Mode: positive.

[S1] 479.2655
(61.000 4.2) / (76.020 4.3) / (312.766 14.8) / (312.801 9.2) / (399.309 100.0) C21H44NaO5+ (loss of SO3) /
(417.472 5.5) / (455.465 5.0)
Result: [M+Na]+ of C21H44O8S; a weak lead is CCCCCCCCCCCCCOCCOCCOCCOCCOS(=O)(=O)O or something close to it. RT = 5.6 min.
Ranked candidates for C21H44O8S [M+Na]+: CCCCCCCCCCCCCOCCOCCOCCOCCOS(=O)(=O)O, p=0.65 | none of these, p=0.35

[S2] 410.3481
(57.070 23.9) C4H9+ / (71.086 24.6) C5H11+ / (83.086 6.1) C6H11+ / (85.101 19.2) C6H13+ / (89.060 100.0) /
(133.086 49.0) / (135.165 6.3) / (151.096 8.3) C6H15O4+ / (239.149 16.5) C10H23O6+ (loss of C11H25N) / (270.317 6.3) C18H40N+ (loss of C3H8O6) /
(353.696 6.3) / (393.320 15.7) C21H45O6+ (loss of NH3)
Result: [M+NH4]+ of C21H44O6; a weak lead is 2-[2-[2-[2-(2-undecoxyethoxy)ethoxy]ethoxy]ethoxy]ethanol, CCCCCCCCCCCOCCOCCOCCOCCOCCO or something close to it. Likely class: Organooxygen compounds. RT = 5.6 min.
Ranked candidates for C21H44O6 [M+NH4]+: 2-[2-[2-[2-(2-undecoxyethoxy)ethoxy]ethoxy]ethoxy]ethanol, CCCCCCCCCCCOCCOCCOCCOCCOCCO, p=0.57 | CC(C)CCCCCCCCOCCOCCOCCOCCOCCO, p=0.06 | CCCCCCCC(C)CCOCCOCCOCCOCCOCCO, p=0.05 | CCC(C)CCCCCCCOCCOCCOCCOCCOCCO, p=0.05 | none of these, p=0.27

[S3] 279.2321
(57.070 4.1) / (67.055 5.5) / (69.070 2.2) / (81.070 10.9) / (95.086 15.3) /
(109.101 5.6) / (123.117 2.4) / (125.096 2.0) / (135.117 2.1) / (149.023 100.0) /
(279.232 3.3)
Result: The ion is C18H31O2+. Some main peaks are unassigned, so the spectrum may be mixed. RT = 5.7 min

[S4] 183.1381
(67.055 9.9) C5H7+ (loss of C6H12O2) / (71.013 13.6) C3H3O2+ (loss of C8H16) / (71.049 7.6) C4H7O+ (loss of C7H12O) / (72.937 10.2) / (81.070 11.8) C6H9+ (loss of C5H10O2) /
(93.070 7.1) C7H9+ (loss of C4H10O2) / (95.049 21.6) C6H7O+ (loss of C5H12O) / (95.086 25.2) C7H11+ (loss of C4H8O2) / (97.065 7.5) C6H9O+ (loss of C5H10O) / (99.044 8.0) C5H7O2+ (loss of C6H12) /
(109.065 7.0) C7H9O+ (loss of C4H10O) / (109.101 12.8) C8H13+ (loss of C3H6O2) / (113.060 11.3) C6H9O2+ (loss of C5H10) / (113.964 100.0) / (119.086 10.6) C9H11+ (loss of C2H8O2) /
(123.044 24.5) / (123.080 42.0) C8H11O+ (loss of C3H8O) / (123.117 8.0) C9H15+ (loss of C2H4O2) / (125.060 21.9) C7H9O2+ (loss of C4H10) / (131.974 22.1) /
(137.096 19.2) C9H13O+ (loss of C2H6O) / (141.959 13.3) / (155.071 9.2) / (155.975 5.8) / (159.969 12.7) /
(165.091 8.1) / (177.957 5.4) / (183.138 31.9) C11H19O2+ (precursor)
Result: Likely formula C11H18O2 ([M+H]+, ion C11H19O2+). RT = 5.7 min

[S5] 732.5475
(57.071 18.1) C4H9+ / (71.086 21.9) C5H11+ / (73.065 6.1) C4H9O+ / (85.101 10.4) C6H13+ / (87.045 14.3) C4H7O2+ /
(89.060 100.0) C4H9O2+ / (97.080 5.3) / (99.953 5.4) / (111.118 5.0) C8H15+ / (117.091 8.3) C6H13O2+ /
(133.086 42.2) C6H13O3+ / (166.194 6.1) / (177.113 7.6) C8H17O4+ / (273.743 6.4) / (276.330 5.8) /
(404.030 6.0) / (408.301 6.0) / (443.171 6.5) / (533.853 6.5) / (598.256 5.8) /
(682.637 6.1) / (728.265 7.0)
Result: [M+NH4]+ of C36H74O13; a weak lead is CCCCCCCCCCCCOCCOCCOCCOCCOCCOCCOCCOCCOCCOCCOCCOCCO or something close to it. Likely class: Organooxygen compounds. RT = 5.8 min.
Ranked candidates for C36H74O13 [M+NH4]+: CCCCCCCCCCCCOCCOCCOCCOCCOCCOCCOCCOCCOCCOCCOCCOCCO, p=0.53 | none of these, p=0.47

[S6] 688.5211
(57.070 30.6) C4H9+ / (71.086 21.4) C5H11+ / (73.065 11.4) C4H9O+ / (85.101 16.5) C6H13+ / (87.044 5.8) C4H7O2+ /
(89.060 100.0) C4H9O2+ / (93.092 2.8) / (111.117 2.5) / (117.091 7.3) C6H13O2+ / (133.086 38.8) C6H13O3+ /
(177.113 8.5) C8H17O4+ / (331.191 3.1) / (340.205 2.7) / (572.197 3.2)
Result: [M+NH4]+ of C34H70O12; a weak lead is CCCCCCCCCCCCOCCOCCOCCOCCOCCOCCOCCOCCOCCOCCOCCO or something close to it. Likely class: Organooxygen compounds. RT = 5.8 min.
Ranked candidates for C34H70O12 [M+NH4]+: CCCCCCCCCCCCOCCOCCOCCOCCOCCOCCOCCOCCOCCOCCOCCO, p=0.57 | none of these, p=0.43

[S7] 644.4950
(57.070 26.0) C4H9+ / (69.070 2.9) / (71.086 26.5) C5H11+ / (73.065 6.3) C4H9O+ / (85.101 18.8) C6H13+ /
(87.044 8.4) C4H7O2+ / (89.060 100.0) C4H9O2+ / (97.101 3.0) / (117.091 6.1) C6H13O2+ / (131.070 2.6) /
(133.086 40.9) C6H13O3+ / (177.112 8.9) C8H17O4+ / (257.247 3.2) / (301.275 2.1) / (350.084 2.2) /
(417.928 2.3)
Result: [M+NH4]+ of C32H66O11; a weak lead is CCCCCCCCCCCCOCCOCCOCCOCCOCCOCCOCCOCCOCCOCCO or something close to it. Likely class: Organooxygen compounds. RT = 5.8 min.
Ranked candidates for C32H66O11 [M+NH4]+: CCCCCCCCCCCCOCCOCCOCCOCCOCCOCCOCCOCCOCCOCCO, p=0.54 | none of these, p=0.46

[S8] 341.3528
(52.067 4.6) / (57.070 6.6) C4H9+ / (66.942 5.9) / (69.070 5.3) C5H9+ / (109.101 6.4) C8H13+ /
(149.060 17.9) / (153.090 5.9) / (296.295 100.0) C19H38NO+ (loss of C2H7N) / (341.353 65.4) C21H45N2O+ (precursor)
Result: Best ion formula, uncertain: C21H45N2O+. RT = 5.8 min.
Ranked candidates for C21H44N2O [M+H]+: N-[3-(dimethylamino)propyl]hexadecanamide, CCCCCCCCCCCCCCCC(=O)NCCCN(C)C, p=0.43 | N-[2-(dimethylamino)ethyl]heptadecanamide, CCCCCCCCCCCCCCCCC(=O)NCCN(C)C, p=0.14 | N-[2-(dimethylamino)ethyl]-N-methylhexadecanamide, CCCCCCCCCCCCCCCC(=O)N(C)CCN(C)C, p=0.06 | none of these, p=0.37

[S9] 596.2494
(105.034 37.6) C7H5O+ / (149.060 100.0) C9H9O2+ / (163.076 91.3) C10H11O2+ / (193.086 15.2) C11H13O3+ / (237.730 2.1) /
(524.773 2.0)
Result: Likely formula C32H34O10 ([M+NH4]+, ion C32H38NO10+). RT = 5.8 min

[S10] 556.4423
(57.070 19.4) C4H9+ / (59.050 2.8) / (69.070 2.9) / (71.086 19.8) C5H11+ / (73.065 6.9) C4H9O+ /
(85.101 12.5) C6H13+ / (89.060 100.0) C4H9O2+ / (99.117 2.5) / (117.092 5.0) C6H13O2+ / (133.086 38.7) C6H13O3+ /
(177.113 8.6) / (321.279 2.6) / (356.719 2.0) / (449.085 2.3) / (547.637 2.2)
Result: Likely Octaethylene glycol monododecyl ether, CCCCCCCCCCCCOCCOCCOCCOCCOCCOCCOCCOCCO or a close isomer (C28H58O9, [M+NH4]+). RT = 5.8 min.
Ranked candidates for C28H58O9 [M+NH4]+: Octaethylene glycol monododecyl ether, CCCCCCCCCCCCOCCOCCOCCOCCOCCOCCOCCOCCO, p=0.74 | none of these, p=0.26

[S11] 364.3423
(57.070 20.3) C4H9+ / (71.086 20.5) C5H11+ / (85.101 15.6) C6H13+ / (89.060 100.0) / (97.101 3.7) /
(107.070 3.5) / (133.086 23.8) / (151.097 57.7) C6H15O4+ / (347.315 16.7) C20H43O4+ (loss of NH3)
Result: [M+NH4]+ of C20H42O4; a weak lead is 2-[2-(2-tetradecoxyethoxy)ethoxy]ethanol, CCCCCCCCCCCCCCOCCOCCOCCO or something close to it. Likely class: Organooxygen compounds. RT = 5.8 min.
Ranked candidates for C20H42O4 [M+NH4]+: 2-[2-(2-tetradecoxyethoxy)ethoxy]ethanol, CCCCCCCCCCCCCCOCCOCCOCCO, p=0.40 | none of these, p=0.60

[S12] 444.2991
(57.070 20.1) C4H9+ / (69.070 2.4) / (71.086 21.8) C5H11+ / (83.086 2.7) / (85.101 14.0) C6H13+ /
(89.060 100.0) C4H9O2+ / (97.101 2.8) / (107.070 5.1) C4H11O3+ / (133.086 28.0) C6H13O3+ / (151.097 74.9) C6H15O4+ /
(347.316 48.5) C20H43O4+ (loss of H3NO3S)
Result: Likely 2-[2-(2-tetradecoxyethoxy)ethoxy]ethyl hydrogen sulfate, CCCCCCCCCCCCCCOCCOCCOCCOS(=O)(=O)O or a close isomer (C20H42O7S, [M+NH4]+). Likely class: Organic sulfuric acids and derivatives. RT = 5.8 min.
Ranked candidates for C20H42O7S [M+NH4]+: 2-[2-(2-tetradecoxyethoxy)ethoxy]ethyl hydrogen sulfate, CCCCCCCCCCCCCCOCCOCCOCCOS(=O)(=O)O, p=0.71 | none of these, p=0.29

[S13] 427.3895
(57.070 18.1) C4H9+ / (71.086 11.8) C5H11+ / (85.101 10.5) C6H13+ / (89.060 55.1) / (133.086 8.5) /
(151.097 28.3) / (215.871 3.6) / (312.758 9.1) / (312.791 7.4) / (324.326 100.0) C21H42NO+ (loss of C4H9NO2) /
(347.318 5.8)
Result: [M+H]+ of C25H50N2O3; a weak lead is carboxymethyl-dimethyl-[3-(octadecanoylamino)propyl]azanium, CCCCCCCCCCCCCCCCCC(=O)NCCC[N+](C)(C)CC(=O)[O-] or something close to it. Likely class: Carboxylic acids and derivatives. RT = 5.9 min.
Ranked candidates for C25H50N2O3 [M+H]+: carboxymethyl-dimethyl-[3-(octadecanoylamino)propyl]azanium, CCCCCCCCCCCCCCCCCC(=O)NCCC[N+](C)(C)CC(=O)[O-], p=0.66 | CC(C)CCCCCCCCCCCCCCC(=O)NCCC[N+](C)(C)CC(=O)[O-], p=0.05 | none of these, p=0.29

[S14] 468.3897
(57.070 25.9) C4H9+ / (69.070 2.0) / (71.086 24.0) C5H11+ / (73.065 4.8) C4H9O+ / (85.101 18.2) C6H13+ /
(87.044 2.7) / (89.060 100.0) / (97.101 3.3) / (99.117 2.5) / (111.117 2.7) /
(117.091 2.3) / (133.086 42.8) / (177.113 10.3) / (257.248 4.7) C16H33O2+ / (283.175 8.3) C12H27O7+ (loss of C12H27N) /
(451.363 6.6) C24H51O7+ (loss of NH3)
Result: [M+NH4]+ of C24H50O7; a weak lead is Hexaethylene glycol monododecyl ether, CCCCCCCCCCCCOCCOCCOCCOCCOCCOCCO or something close to it. RT = 5.9 min.
Ranked candidates for C24H50O7 [M+NH4]+: Hexaethylene glycol monododecyl ether, CCCCCCCCCCCCOCCOCCOCCOCCOCCOCCO, p=0.57 | none of these, p=0.43

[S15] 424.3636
(57.070 19.7) C4H9+ / (71.086 25.1) C5H11+ / (82.976 4.9) / (85.101 22.0) C6H13+ / (89.060 100.0) /
(91.964 4.3) / (133.086 60.4) / (151.097 5.2) C6H15O4+ / (239.149 36.4) C10H23O6+ (loss of C12H27N) / (312.778 15.3) /
(369.709 5.0) / (373.845 5.5) / (407.336 6.3) C22H47O6+ (loss of NH3)
Result: [M+NH4]+ of C22H46O6; a weak lead is Laureth-5, CCCCCCCCCCCCOCCOCCOCCOCCOCCO or something close to it. Likely class: Organooxygen compounds. RT = 5.9 min.
Ranked candidates for C22H46O6 [M+NH4]+: Laureth-5, CCCCCCCCCCCCOCCOCCOCCOCCOCCO, p=0.67 | CCCCCC(C)CCCCCOCCOCCOCCOCCOCCO, p=0.07 | CCCCCCCCC(C)CCOCCOCCOCCOCCOCCO, p=0.06 | CCCCCCC(C)CCCCOCCOCCOCCOCCOCCO, p=0.03 | none of these, p=0.17

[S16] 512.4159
(50.997 2.0) / (57.070 21.6) C4H9+ / (58.075 2.4) / (59.050 5.7) C3H7O+ / (71.086 22.7) C5H11+ /
(73.065 5.7) C4H9O+ / (85.101 15.2) C6H13+ / (89.060 100.0) C4H9O2+ / (97.101 3.3) / (99.117 4.2) C7H15+ /
(111.117 2.7) / (113.133 3.2) / (117.091 5.0) C6H13O2+ / (133.086 47.8) C6H13O3+ / (177.112 11.1) C8H17O4+ /
(233.121 2.4) / (300.916 2.7) / (327.202 7.3) C14H31O8+ (loss of C12H27N) / (495.387 3.8)
Result: [M+NH4]+ of C26H54O8; a weak lead is Dodecylheptaglycol, CCCCCCCCCCCCOCCOCCOCCOCCOCCOCCOCCO or something close to it. Likely class: Organooxygen compounds. RT = 5.9 min.
Ranked candidates for C26H54O8 [M+NH4]+: Dodecylheptaglycol, CCCCCCCCCCCCOCCOCCOCCOCCOCCOCCOCCO, p=0.53 | none of these, p=0.47

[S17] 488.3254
(57.070 22.7) C4H9+ / (69.070 2.5) / (71.086 19.9) C5H11+ / (85.101 14.2) C6H13+ / (89.060 100.0) C4H9O2+ /
(97.101 2.9) / (107.070 5.0) C4H11O3+ / (133.086 36.0) C6H13O3+ / (151.097 6.4) C6H15O4+ / (177.112 9.4) C8H17O4+ /
(195.123 32.6) C8H19O5+ / (285.278 2.5) / (391.342 56.5) C22H47O5+ (loss of H3NO3S)
Result: Likely CCCCCCCCCCCCCCOCCOCCOCCOCCOS(=O)(=O)O or a close isomer (C22H46O8S, [M+NH4]+). Likely class: Organic sulfuric acids and derivatives. RT = 5.9 min.
Ranked candidates for C22H46O8S [M+NH4]+: CCCCCCCCCCCCCCOCCOCCOCCOCCOS(=O)(=O)O, p=0.73 | none of these, p=0.27

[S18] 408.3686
(57.070 27.1) C4H9+ / (69.070 4.7) C5H9+ / (71.086 23.5) C5H11+ / (83.086 4.1) C6H11+ / (85.101 15.5) C6H13+ /
(89.060 100.0) / (97.101 3.4) / (107.070 5.7) C4H11O3+ / (133.086 33.3) / (151.096 5.3) C6H15O4+ /
(153.981 2.3) / (177.113 8.0) / (195.122 27.6) C8H19O5+ / (312.789 5.9) / (391.341 21.2) C22H47O5+ (loss of NH3) /
(393.019 2.1)
Result: [M+NH4]+ of C22H46O5; a weak lead is 2-[2-[2-(2-tetradecoxyethoxy)ethoxy]ethoxy]ethanol, CCCCCCCCCCCCCCOCCOCCOCCOCCO or something close to it. Likely class: Organooxygen compounds. RT = 5.9 min.
Ranked candidates for C22H46O5 [M+NH4]+: 2-[2-[2-(2-tetradecoxyethoxy)ethoxy]ethoxy]ethanol, CCCCCCCCCCCCCCOCCOCCOCCOCCO, p=0.53 | none of these, p=0.47

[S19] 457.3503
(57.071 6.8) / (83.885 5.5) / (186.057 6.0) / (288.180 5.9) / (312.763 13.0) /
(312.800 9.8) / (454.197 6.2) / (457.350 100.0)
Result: The ion is C24H50NaO6+. Another ion of the same compound would help confirm this. RT = 6.0 min

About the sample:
Sample origin: Homo sapiens
Acquired on: Q Exactive
Study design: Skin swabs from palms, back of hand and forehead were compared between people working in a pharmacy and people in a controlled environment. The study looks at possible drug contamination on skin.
Material: skin swab
Dataset: Pharm vs Control Skin study
